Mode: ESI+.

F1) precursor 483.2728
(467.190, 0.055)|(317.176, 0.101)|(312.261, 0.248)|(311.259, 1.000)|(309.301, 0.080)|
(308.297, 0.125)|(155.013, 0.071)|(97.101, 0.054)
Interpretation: The ion is C22H44O9P+. tR 6.9 min.

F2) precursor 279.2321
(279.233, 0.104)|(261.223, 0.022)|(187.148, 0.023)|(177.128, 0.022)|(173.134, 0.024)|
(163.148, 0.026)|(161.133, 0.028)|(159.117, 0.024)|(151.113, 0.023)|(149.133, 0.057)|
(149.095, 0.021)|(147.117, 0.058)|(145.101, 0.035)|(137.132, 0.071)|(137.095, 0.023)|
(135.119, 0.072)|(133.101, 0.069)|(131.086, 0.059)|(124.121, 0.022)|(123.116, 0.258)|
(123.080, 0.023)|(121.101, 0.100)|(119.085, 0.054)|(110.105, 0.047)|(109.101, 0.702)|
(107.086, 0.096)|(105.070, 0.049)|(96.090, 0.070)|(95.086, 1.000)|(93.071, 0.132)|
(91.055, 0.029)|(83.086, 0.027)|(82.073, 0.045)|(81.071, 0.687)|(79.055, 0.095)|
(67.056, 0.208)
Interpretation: Probably FA 18:3, C18H30O2, as [M+H]+. tR 6.9 min.
Annotated peaks: 79.055: C6H7+; 81.071: C6H9+ loss of C12H22O2; 95.086: C7H11+ loss of C11H20O2; 105.070: C8H9+ loss of C10H22O2; 107.086: C8H11+ loss of C10H20O2; 109.101: C8H13+ loss of C10H18O2; 119.085: C9H11+ loss of C9H20O2; 121.101: C9H13+ loss of C9H18O2; 123.116: C9H15+ loss of C9H16O2; 131.086: C10H11+ loss of C8H20O2; 133.101: C10H13+ loss of C8H18O2; 137.132: C10H17+ loss of C8H14O2; 147.117: C11H15+ loss of C7H16O2; 149.133: C11H17+ loss of C7H14O2; 279.233: C18H31O2+ precursor

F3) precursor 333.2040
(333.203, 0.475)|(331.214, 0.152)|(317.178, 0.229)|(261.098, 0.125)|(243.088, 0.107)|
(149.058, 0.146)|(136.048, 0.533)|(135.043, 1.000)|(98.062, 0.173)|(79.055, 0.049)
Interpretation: The ion is C18H30NaO4+. This ion alone may not settle the call. tR 6.9 min.

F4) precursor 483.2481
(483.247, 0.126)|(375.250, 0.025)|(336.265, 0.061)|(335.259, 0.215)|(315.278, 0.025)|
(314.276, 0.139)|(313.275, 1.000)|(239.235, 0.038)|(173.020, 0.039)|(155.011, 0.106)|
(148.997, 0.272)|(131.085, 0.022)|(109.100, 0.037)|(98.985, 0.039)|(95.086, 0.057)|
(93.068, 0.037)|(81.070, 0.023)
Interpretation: Likely formula C23H41O7P ([M+Na]+, ion C23H41NaO7P+). Class: Glycerophospholipids. tR 7.1 min.
Annotated peaks: 95.086: C7H11+; 148.997: C2H7NaO4P+; 313.275: C19H37O3+ loss of C4H4NaO4P; 335.259: C21H35O3+ loss of C2H6NaO4P; 483.247: C23H41NaO7P+ precursor
Ranked candidates for C23H41O7P [M+Na]+: CCC=CCC=CCC=CCCCCCCCC(=O)OCC(O)COP(=O)(O)OCC 0.49; not listed 0.51

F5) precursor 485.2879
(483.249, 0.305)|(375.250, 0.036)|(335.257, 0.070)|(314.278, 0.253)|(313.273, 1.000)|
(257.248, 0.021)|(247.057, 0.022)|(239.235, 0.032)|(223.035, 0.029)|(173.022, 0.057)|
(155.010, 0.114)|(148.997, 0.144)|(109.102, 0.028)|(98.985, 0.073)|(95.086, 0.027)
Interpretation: Probably LPG 16:0, C22H45O9P, as [M+H]+. tR 7.1 min.
Annotated peaks: 98.985: H4O4P+; 155.010: C3H8O5P+; 173.022: C3H10O6P+; 313.273: C19H37O3+ loss of C3H9O6P

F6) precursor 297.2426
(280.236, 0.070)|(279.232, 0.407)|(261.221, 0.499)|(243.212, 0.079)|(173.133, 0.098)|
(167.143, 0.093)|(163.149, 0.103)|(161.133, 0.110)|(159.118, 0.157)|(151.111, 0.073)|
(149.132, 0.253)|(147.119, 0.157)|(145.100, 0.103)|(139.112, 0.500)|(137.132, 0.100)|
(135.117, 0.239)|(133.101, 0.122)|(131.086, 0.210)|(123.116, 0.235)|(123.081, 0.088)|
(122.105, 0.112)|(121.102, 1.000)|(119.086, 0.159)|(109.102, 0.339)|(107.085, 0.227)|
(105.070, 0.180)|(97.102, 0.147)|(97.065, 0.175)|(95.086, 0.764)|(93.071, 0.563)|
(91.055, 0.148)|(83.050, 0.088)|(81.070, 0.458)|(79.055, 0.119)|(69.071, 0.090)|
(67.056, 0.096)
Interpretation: Tentatively the lipid FA 18:2;O (C18H32O3, [M+H]+). tR 7.4 min.
Annotated peaks: 69.071: C5H9+; 79.055: C6H7+; 81.070: C6H9+; 91.055: C7H7+; 93.071: C7H9+; 95.086: C7H11+; 97.065: C6H9O+; 97.102: C7H13+; 105.070: C8H9+ loss of C10H24O3; 107.085: C8H11+ loss of C10H22O3; 109.102: C8H13+ loss of C10H20O3; 119.086: C9H11+ loss of C9H22O3; 121.102: C9H13+ loss of C9H20O3; 123.081: C8H11O+ loss of C10H22O2; 123.116: C9H15+ loss of C9H18O3; 131.086: C10H11+ loss of C8H22O3; 133.101: C10H13+ loss of C8H20O3; 135.117: C10H15+ loss of C8H18O3; 137.132: C10H17+ loss of C8H16O3; 139.112: C9H15O+ loss of C9H18O2; 149.132: C11H17+ loss of C7H16O3; 151.111: C10H15O+ loss of C8H18O2; 159.118: C12H15+ loss of C6H18O3; 161.133: C12H17+ loss of C6H16O3; 163.149: C12H19+ loss of C6H14O3; 167.143: C11H19O+ loss of C7H14O2; 261.221: C18H29O+ loss of 2 H2O; 279.232: C18H31O2+ loss of H2O

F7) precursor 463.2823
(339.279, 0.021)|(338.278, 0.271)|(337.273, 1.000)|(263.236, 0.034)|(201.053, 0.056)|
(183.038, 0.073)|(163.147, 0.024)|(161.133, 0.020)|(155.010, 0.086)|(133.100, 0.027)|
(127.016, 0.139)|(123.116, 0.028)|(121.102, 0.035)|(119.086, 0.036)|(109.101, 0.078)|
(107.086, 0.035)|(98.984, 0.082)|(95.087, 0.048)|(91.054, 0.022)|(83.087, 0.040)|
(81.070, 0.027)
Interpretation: Tentatively CCCCCC=CCC=CCCCCCCCC(=O)OCC(O)COP(=O)(O)OCC or a related isomer (C23H43O7P, [M+H]+). Class: Glycerophospholipids. tR 7.5 min.
Annotated peaks: 95.087: C7H11+; 98.984: H4O4P+; 109.101: C8H13+; 127.016: C2H8O4P+; 155.010: C3H8O5P+; 201.053: C5H14O6P+; 337.273: C21H37O3+ loss of C2H7O4P
Ranked candidates for C23H43O7P [M+H]+: CCCCCC=CCC=CCCCCCCCC(=O)OCC(O)COP(=O)(O)OCC 0.41; CCCCCC=CCC=CCCCCCCCC(=O)OC(CO)COP(=O)(O)OCC (in silico) 0.05; not listed 0.54

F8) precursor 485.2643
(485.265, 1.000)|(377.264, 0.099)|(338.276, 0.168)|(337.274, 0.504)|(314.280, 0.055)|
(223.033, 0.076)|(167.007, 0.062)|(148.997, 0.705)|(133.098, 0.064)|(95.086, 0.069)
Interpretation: Tentatively CCCCCC=CCC=CCCCCCCCC(=O)OCC(O)COP(=O)(O)OCC or a related isomer (C23H43O7P, [M+Na]+). Class: Glycerophospholipids. tR 7.5 min.
Annotated peaks: 95.086: C7H11+; 148.997: C2H7NaO4P+; 337.274: C21H37O3+ loss of C2H6NaO4P; 485.265: C23H43NaO7P+ precursor
Ranked candidates for C23H43O7P [M+Na]+: CCCCCC=CCC=CCCCCCCCC(=O)OCC(O)COP(=O)(O)OCC 0.35; CCCCCC=CCC=CCCCCCCCC(=O)OCC(O)COP(=O)(OC)OC (in silico) 0.07; not listed 0.58

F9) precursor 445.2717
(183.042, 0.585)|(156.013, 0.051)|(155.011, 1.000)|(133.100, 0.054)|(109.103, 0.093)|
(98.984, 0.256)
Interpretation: Best ion formula, uncertain: C23H42O6P+. This ion alone may not settle the call. tR 7.5 min.
Annotated peaks: 98.984: H4O4P+; 155.011: C3H8O5P+; 183.042: C5H12O5P+

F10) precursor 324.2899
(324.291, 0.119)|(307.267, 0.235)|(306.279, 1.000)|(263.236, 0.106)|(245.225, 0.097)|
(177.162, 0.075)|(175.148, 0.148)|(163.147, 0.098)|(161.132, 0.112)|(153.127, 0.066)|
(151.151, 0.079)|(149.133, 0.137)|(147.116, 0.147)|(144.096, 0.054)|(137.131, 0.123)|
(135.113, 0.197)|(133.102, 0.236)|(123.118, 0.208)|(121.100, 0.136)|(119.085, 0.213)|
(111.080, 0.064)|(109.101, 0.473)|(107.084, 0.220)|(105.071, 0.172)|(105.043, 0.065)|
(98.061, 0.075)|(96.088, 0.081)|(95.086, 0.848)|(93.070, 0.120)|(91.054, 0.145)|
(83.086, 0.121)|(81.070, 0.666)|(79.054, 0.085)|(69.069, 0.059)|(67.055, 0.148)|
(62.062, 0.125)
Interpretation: Likely formula C20H37NO2 ([M+H]+, ion C20H38NO2+). tR 7.7 min.
Annotated peaks: 79.054: C6H7+; 81.070: C6H9+; 83.086: C6H11+; 91.054: C7H7+; 93.070: C7H9+; 95.086: C7H11+; 105.071: C8H9+; 109.101: C8H13+; 119.085: C9H11+; 123.118: C9H15+; 133.102: C10H13+ loss of C10H25NO2; 149.133: C11H17+ loss of C9H21NO2; 153.127: C10H17O+ loss of C10H21NO; 161.132: C12H17+ loss of C8H21NO2; 175.148: C13H19+ loss of C7H19NO2; 306.279: C20H36NO+ loss of H2O; 324.291: C20H38NO2+ precursor

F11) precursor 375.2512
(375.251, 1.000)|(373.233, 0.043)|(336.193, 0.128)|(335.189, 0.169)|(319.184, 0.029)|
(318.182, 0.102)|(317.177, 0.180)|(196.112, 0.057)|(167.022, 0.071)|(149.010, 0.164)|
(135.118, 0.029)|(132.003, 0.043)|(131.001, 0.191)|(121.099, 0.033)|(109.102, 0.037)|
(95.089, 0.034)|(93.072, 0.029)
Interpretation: The ion is C21H36NaO4+. This ion alone may not settle the call. tR 7.8 min.

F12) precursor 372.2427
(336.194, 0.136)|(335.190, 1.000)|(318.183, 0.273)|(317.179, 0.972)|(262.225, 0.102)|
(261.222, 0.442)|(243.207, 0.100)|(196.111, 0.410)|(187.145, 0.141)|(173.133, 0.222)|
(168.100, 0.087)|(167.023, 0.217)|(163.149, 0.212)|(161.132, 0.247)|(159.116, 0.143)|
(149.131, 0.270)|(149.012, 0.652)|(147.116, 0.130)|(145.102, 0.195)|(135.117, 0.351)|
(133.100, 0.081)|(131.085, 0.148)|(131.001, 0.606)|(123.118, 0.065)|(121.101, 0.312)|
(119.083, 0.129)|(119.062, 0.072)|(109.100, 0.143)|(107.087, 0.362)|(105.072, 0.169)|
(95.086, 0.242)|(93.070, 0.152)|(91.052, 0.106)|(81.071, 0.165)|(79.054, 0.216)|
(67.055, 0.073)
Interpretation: Small ions: 173.133 C13H17+, 163.149 C12H19+, 135.117 C10H15+, 131.085 C10H11+, 121.101 C9H13+, 95.086 C7H11+, 93.070 C7H9+, 79.054 C6H7+, 67.055 C5H7+. No confident formula. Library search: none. tR 7.8 min.

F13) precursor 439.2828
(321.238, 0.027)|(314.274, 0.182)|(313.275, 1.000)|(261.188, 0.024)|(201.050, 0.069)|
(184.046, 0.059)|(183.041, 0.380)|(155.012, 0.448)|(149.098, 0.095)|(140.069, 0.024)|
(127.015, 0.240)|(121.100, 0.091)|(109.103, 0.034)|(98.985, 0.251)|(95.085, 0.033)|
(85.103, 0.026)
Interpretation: Tentatively CCCCCCCCCCCCCCCC(=O)OCC(O)COP(=O)(O)OCC or a related isomer (C21H43O7P, [M+H]+). Class: Glycerophospholipids. tR 7.9 min.
Annotated peaks: 98.985: H4O4P+; 121.100: C9H13+; 127.015: C2H8O4P+; 183.041: C5H12O5P+; 313.275: C19H37O3+ loss of C2H7O4P
Ranked candidates for C21H43O7P [M+H]+: CCCCCCCCCCCCCCCC(=O)OCC(O)COP(=O)(O)OCC 0.69; CCCCCCCCCCCCCCCC(=O)OCC(O)COP(=O)(OC)OC 0.07; not listed 0.24

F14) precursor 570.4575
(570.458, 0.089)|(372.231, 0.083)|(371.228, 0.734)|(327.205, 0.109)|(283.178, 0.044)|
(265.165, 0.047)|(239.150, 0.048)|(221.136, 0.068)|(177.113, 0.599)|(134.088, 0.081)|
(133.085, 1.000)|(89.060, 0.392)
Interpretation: Likely formula C29H60O9 ([M+NH4]+, ion C29H64NO9+). Class: Organooxygen compounds. tR 8.1 min.
Annotated peaks: 89.060: C4H9O2+; 177.113: C8H17O4+; 239.150: C10H23O6+; 265.165: C12H25O6+; 371.228: C16H35O9+ loss of C13H29N; 570.458: C29H64NO9+ precursor
Ranked candidates for C29H60O9 [M+NH4]+: CCCCCCCCCCCC(C)OCCOCCOCCOCCOCCOCCOCCOCCO 0.26; CCCCCCCCCCCCCOCCOCCOCCOCCOCCOCCOCCOCCO 0.14; CCCCCCCCCCC(CC)OCCOCCOCCOCCOCCOCCOCCOCCO (in silico) 0.04; CCCCCCC(CCCCCC)OCCOCCOCCOCCOCCOCCOCCOCCO (in silico) 0.03; not listed 0.53

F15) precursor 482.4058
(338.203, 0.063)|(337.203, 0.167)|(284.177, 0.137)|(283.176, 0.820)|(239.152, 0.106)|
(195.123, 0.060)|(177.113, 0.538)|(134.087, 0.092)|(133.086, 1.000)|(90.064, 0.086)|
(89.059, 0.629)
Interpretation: Likely formula C25H52O7 ([M+NH4]+, ion C25H56NO7+). Class: Organooxygen compounds. tR 8.1 min.
Annotated peaks: 195.123: C8H19O5+; 283.176: C12H27O7+ loss of C13H29N
Ranked candidates for C25H52O7 [M+NH4]+: CCCCCCCCCCCCCOCCOCCOCCOCCOCCOCCO 0.24; CCCCCCCCCCCC(C)OCCOCCOCCOCCOCCOCCO (in silico) 0.08; not listed 0.68

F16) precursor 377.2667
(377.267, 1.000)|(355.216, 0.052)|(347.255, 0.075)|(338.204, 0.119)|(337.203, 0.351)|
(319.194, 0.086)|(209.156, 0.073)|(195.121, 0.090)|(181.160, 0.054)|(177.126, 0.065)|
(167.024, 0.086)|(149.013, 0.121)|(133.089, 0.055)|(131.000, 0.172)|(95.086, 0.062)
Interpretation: The ion is C21H38NaO4+. This ion alone may not settle the call. tR 8.2 min.

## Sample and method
Source given for the study: food metagenome
MS platform: maXis
Method: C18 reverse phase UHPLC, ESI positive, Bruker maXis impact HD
Material: Beans_string_green_cooked_NS_as_to_form_fat_not_added_in_cooking
Setting: solid material, frozen
Food category: food_source_plant
Extract: ethanol-water (19:1)
Dataset: GFOP - Food - Beverage - Data set 1
Tags: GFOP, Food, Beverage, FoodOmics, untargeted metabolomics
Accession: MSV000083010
